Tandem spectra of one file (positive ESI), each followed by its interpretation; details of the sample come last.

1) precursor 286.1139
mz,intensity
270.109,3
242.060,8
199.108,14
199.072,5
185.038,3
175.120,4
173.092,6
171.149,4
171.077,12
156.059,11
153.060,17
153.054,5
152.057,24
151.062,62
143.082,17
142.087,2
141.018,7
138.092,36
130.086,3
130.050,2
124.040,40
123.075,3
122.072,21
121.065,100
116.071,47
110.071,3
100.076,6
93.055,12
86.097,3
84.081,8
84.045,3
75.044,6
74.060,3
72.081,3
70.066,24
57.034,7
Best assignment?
Low-mass fragments fit 173.092 C7H13N2O3+, 171.077 C7H11N2O3+, 151.062 C6H7N4O+, 143.082 C6H11N2O2+, 122.072 C6H8N3+, 116.071 C5H10NO2+, 93.055 C3H9O3+, 84.081 C5H10N+, 75.044 C3H7O2+, 70.066 C4H8N+, 57.034 C3H5O+. Commonly read as 70.066 (proline immonium), though other structures fit. RT = 0.3 min

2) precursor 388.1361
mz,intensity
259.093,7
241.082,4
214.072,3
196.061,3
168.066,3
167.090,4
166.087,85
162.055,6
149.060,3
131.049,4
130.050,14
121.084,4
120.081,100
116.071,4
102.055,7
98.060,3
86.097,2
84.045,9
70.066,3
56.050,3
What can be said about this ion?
Candidate ion formulas, none certain: C15H22N3O9+, score 0.83. If right, neutral C15H21N3O9, [M+H]+. Assuming C15H22N3O9+: peaks explained: 259.093 C10H15N2O6+, 166.087 C9H12NO2+, 162.055 C9H8NO2+, 130.050 C5H8NO3+, 120.081 C8H10N+, 102.055 C4H8NO2+, 84.045 C4H6NO+. RT = 0.5 min

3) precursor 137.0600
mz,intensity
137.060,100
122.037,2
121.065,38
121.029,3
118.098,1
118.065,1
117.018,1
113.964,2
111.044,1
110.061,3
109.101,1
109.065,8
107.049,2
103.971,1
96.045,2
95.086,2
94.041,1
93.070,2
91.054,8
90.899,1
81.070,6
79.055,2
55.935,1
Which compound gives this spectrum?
The ion is C8H9O2+. RT = 0.6 min

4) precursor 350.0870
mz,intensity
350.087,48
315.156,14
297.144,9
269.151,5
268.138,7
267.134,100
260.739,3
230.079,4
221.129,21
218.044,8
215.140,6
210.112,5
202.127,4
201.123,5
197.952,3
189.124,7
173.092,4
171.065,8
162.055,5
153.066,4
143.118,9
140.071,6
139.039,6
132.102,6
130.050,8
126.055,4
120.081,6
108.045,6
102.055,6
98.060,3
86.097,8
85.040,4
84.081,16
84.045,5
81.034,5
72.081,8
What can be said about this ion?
Low-mass fragments fit 171.065 C8H11O4+, 143.118 C7H15N2O+, 140.071 C7H10NO2+, 139.039 C7H7O3+, 132.102 C6H14NO2+, 130.050 C5H8NO3+, 120.081 C8H10N+, 108.045 C6H6NO+, 102.055 C4H8NO2+, 86.097 C5H12N+, 84.081 C5H10N+, 84.045 C4H6NO+, 72.081 C4H10N+. Commonly read as 84.081 (lysine or pipecolate immonium), though other structures fit. RT = 0.7 min

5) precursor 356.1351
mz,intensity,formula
303.108,4,C13H19O8+ loss of C3H3N
242.150,4,
231.051,5,C9H11O7+
224.078,17,
211.108,35,
181.105,10,
181.050,7,C9H9O4+
180.102,100,C10H14NO2+
178.073,12,
159.029,5,C6H7O5+
152.071,5,C8H10NO2+
148.061,5,C5H10NO4+
147.077,15,
145.050,4,C6H9O4+
141.103,11,
141.018,4,C6H5O4+
138.092,21,C8H12NO+
130.050,14,C5H8NO3+
127.039,20,C6H7O3+
122.068,5,
121.065,67,C8H9O+
116.071,7,C5H10NO2+
113.023,5,C5H5O3+
109.029,7,C6H5O2+
105.019,26,C3H5O4+
102.055,9,C4H8NO2+
101.071,4,
97.029,8,C5H5O2+
87.008,9,C3H3O3+
86.097,8,C5H12N+
85.029,27,C4H5O2+
84.081,5,C5H10N+
84.045,9,C4H6NO+
81.034,6,C5H5O+
70.066,9,C4H8N+
69.034,6,C4H5O+
Best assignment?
Ion C16H22NO8+, likely [M+H]+ of C16H21NO8; structure open. RT = 0.8 min.
Structure candidates for C16H21NO8 [M+H]+, most likely first: 0.20 CC(=O)NCCc1ccc(OC2OC(C(=O)O)C(O)C(O)C2O)cc1 (in silico); 0.80 none of these

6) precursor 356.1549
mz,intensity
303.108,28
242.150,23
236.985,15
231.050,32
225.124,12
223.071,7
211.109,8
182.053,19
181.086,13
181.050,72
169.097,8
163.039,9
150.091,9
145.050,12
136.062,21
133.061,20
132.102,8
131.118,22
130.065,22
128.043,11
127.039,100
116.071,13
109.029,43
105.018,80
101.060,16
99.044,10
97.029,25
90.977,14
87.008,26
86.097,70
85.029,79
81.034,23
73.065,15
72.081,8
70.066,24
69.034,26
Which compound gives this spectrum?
Low-mass fragments fit 169.097 C8H13N2O2+, 150.091 C9H12NO+, 145.050 C6H9O4+, 136.062 C5H6N5+, 132.102 C6H14NO2+, 131.118 C6H15N2O+, 130.065 C9H8N+, 127.039 C6H7O3+, 116.071 C5H10NO2+, 109.029 C6H5O2+, 105.018 C3H5O4+, 101.060 C5H9O2+, 99.044 C5H7O2+, 97.029 C5H5O2+, 87.008 C3H3O3+, 86.097 C5H12N+, 85.029 C4H5O2+, 81.034 C5H5O+, 73.065 C4H9O+, 72.081 C4H10N+, 70.066 C4H8N+, 69.034 C4H5O+. Commonly read as 136.062 (protonated adenine), 130.065 (indole methylene), 86.097 (leucine or isoleucine immonium), though other structures fit. RT = 1.0 min

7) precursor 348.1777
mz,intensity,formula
225.124,9,C11H17N2O3+
219.134,6,C9H19N2O4+
201.124,4,
197.129,6,C10H17N2O2+
162.092,15,C10H12NO+
155.119,2,
146.060,3,
130.050,2,
129.066,2,
112.040,2,
106.050,15,C3H8NO3+
87.100,6,
86.097,100,C5H12N+
84.081,3,
60.045,7,C2H6NO+
Which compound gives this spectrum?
Best ion formula, uncertain: C14H26N3O7+. This scan alone may not settle the call. RT = 1.2 min

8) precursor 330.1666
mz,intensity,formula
225.124,3,
198.132,4,
197.129,36,C10H17N2O2+
187.108,7,C8H15N2O3+
149.060,100,C9H9O2+
129.066,12,C5H9N2O2+
107.053,2,
107.049,2,
106.050,60,C3H8NO3+
105.034,7,C7H5O+
88.039,3,
86.097,20,C5H12N+
84.045,9,C4H6NO+
72.081,4,
70.066,2,
60.045,19,C2H6NO+
Which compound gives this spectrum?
Ion C14H24N3O6+, likely [M+H]+ of C14H23N3O6; structure open. RT = 1.2 min.
Structure candidates, most likely first: 0.09 CC(C)CC(NC(=O)C1CCC(=O)N1)C(=O)NC(CO)C(=O)O as [M+H]+ (in silico); 0.06 Glu-Leu-Ser, CC(C)CC(NC(=O)C(N)CCC(=O)O)C(=O)NC(CO)C(=O)O as [M+H-H2O]+; 0.85 none of these

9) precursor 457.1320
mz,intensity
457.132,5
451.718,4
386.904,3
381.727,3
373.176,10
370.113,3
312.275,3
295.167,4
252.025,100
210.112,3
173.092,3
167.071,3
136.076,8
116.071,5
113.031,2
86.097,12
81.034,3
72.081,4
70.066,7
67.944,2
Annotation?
Low-mass fragments fit 136.076 C8H10NO+, 86.097 C5H12N+, 70.066 C4H8N+. RT = 1.9 min

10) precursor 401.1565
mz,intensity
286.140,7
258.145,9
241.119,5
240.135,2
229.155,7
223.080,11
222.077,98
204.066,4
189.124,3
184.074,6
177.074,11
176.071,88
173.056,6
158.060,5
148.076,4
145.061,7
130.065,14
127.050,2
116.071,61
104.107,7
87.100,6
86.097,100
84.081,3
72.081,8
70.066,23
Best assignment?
Low-mass fragments fit 173.056 C6H9N2O4+, 145.061 C5H9N2O3+, 130.065 C9H8N+, 116.071 C5H10NO2+, 104.107 C5H14NO+, 86.097 C5H12N+, 72.081 C4H10N+, 70.066 C4H8N+. Commonly read as 70.066 (proline immonium), though other structures fit. RT = 2.1 min

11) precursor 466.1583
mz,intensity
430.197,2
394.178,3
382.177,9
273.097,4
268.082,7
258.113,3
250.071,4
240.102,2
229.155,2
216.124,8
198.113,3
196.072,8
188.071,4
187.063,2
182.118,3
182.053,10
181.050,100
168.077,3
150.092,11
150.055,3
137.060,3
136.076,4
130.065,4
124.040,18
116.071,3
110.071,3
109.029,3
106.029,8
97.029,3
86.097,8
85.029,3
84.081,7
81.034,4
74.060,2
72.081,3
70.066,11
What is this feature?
Low-mass fragments fit 150.092 C9H12NO+, 124.040 C6H6NO2+, 86.097 C5H12N+, 84.081 C5H10N+, 70.066 C4H8N+. RT = 2.2 min

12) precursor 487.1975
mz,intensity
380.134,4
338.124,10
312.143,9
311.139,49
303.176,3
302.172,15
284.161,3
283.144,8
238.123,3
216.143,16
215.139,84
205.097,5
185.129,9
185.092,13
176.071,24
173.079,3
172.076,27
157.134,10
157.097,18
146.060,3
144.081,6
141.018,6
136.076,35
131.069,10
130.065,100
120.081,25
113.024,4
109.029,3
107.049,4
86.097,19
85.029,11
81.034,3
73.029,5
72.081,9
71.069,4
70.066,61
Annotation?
Low-mass fragments fit 157.134 C8H17N2O+, 157.097 C7H13N2O2+, 144.081 C10H10N+, 141.018 C6H5O4+, 136.076 C8H10NO+, 130.065 C9H8N+, 120.081 C8H10N+, 86.097 C5H12N+, 85.029 C4H5O2+, 72.081 C4H10N+, 70.066 C4H8N+. Commonly read as 136.076 (tyrosine immonium), 130.065 (indole methylene), 120.081 (phenylalanine immonium), though other structures fit. RT = 2.2 min

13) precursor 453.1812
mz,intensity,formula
324.138,30,C15H22N3O3S+
308.719,5,
307.140,6,C14H19N4O4+
307.112,11,C15H19N2O3S+
279.117,6,C14H19N2O2S+
278.109,7,
277.105,37,
265.156,10,C14H21N2O3+
229.155,8,C11H21N2O3+
213.124,100,C10H17N2O3+
207.101,5,
194.968,4,
194.056,13,C8H8N3O3+
191.085,4,
189.136,5,
175.087,15,C10H11N2O+
174.059,18,C7H12NO2S+
166.061,12,C7H8N3O2+
157.934,5,
151.087,7,C8H11N2O+
147.092,13,C9H11N2+
120.081,7,C8H10N+
116.071,33,C5H10NO2+
106.065,33,C7H8N+
101.071,7,C4H9N2O+
93.913,4,
86.097,50,C5H12N+
84.081,8,C5H10N+
84.045,8,C4H6NO+
80.031,4,
72.081,16,C4H10N+
70.066,73,C4H8N+
68.965,4,
Which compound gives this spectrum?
Ion C20H29N4O6S+, likely [M+H]+ of C20H28N4O6S; structure open. Class: Carboxylic acids and derivatives. RT = 2.3 min.
Structure candidates for C20H28N4O6S [M+H]+, most likely first: 0.17 CC1(C)SC(CNC(=O)C(NC(=O)CCC(N)C(=O)O)c2ccccc2)NC1C(=O)O (in silico); 0.83 none of these

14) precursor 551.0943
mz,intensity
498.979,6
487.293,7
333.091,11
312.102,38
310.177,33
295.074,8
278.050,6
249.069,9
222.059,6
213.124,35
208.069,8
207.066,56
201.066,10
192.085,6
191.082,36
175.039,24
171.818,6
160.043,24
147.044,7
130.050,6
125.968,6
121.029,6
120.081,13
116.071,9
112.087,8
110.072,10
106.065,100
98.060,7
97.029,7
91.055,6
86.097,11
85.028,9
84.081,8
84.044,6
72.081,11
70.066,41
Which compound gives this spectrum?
Low-mass fragments fit 130.050 C5H8NO3+, 120.081 C8H10N+, 116.071 C5H10NO2+, 112.087 C5H10N3+, 110.072 C5H8N3+, 106.065 C7H8N+, 98.060 C5H8NO+, 97.029 C5H5O2+, 91.055 C7H7+, 86.097 C5H12N+, 85.028 C4H5O2+, 84.081 C5H10N+, 84.044 C4H6NO+, 72.081 C4H10N+, 70.066 C4H8N+. Commonly read as 70.066 (proline immonium), though other structures fit. RT = 2.3 min

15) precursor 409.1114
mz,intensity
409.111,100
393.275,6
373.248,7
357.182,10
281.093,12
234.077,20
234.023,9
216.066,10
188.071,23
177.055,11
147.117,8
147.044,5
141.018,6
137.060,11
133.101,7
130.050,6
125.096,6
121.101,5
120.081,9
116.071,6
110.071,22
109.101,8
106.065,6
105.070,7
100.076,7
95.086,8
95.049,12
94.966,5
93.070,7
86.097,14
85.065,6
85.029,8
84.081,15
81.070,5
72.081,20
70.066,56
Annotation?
Low-mass fragments fit 147.117 C11H15+, 137.060 C8H9O2+, 133.101 C10H13+, 130.050 C5H8NO3+, 125.096 C8H13O+, 121.101 C9H13+, 120.081 C8H10N+, 116.071 C5H10NO2+, 110.071 C5H8N3+, 109.101 C8H13+, 106.065 C7H8N+, 105.070 C8H9+, 100.076 C5H10NO+, 95.086 C7H11+, 95.049 C6H7O+, 93.070 C7H9+, 86.097 C5H12N+, 85.065 C5H9O+, 85.029 C4H5O2+, 84.081 C5H10N+, 81.070 C6H9+, 72.081 C4H10N+, 70.066 C4H8N+. Commonly read as 120.081 (phenylalanine immonium), 110.071 (histidine immonium), 86.097 (leucine or isoleucine immonium), though other structures fit. Candidate ion formulas, none certain: C15H17N6O8+, score 0.09. RT = 2.3 min

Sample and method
Species: Mus musculus
Mass spectrometer: Q Exactive
Sample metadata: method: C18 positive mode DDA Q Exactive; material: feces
Title: Maternal Infant Mouse Antibiotics
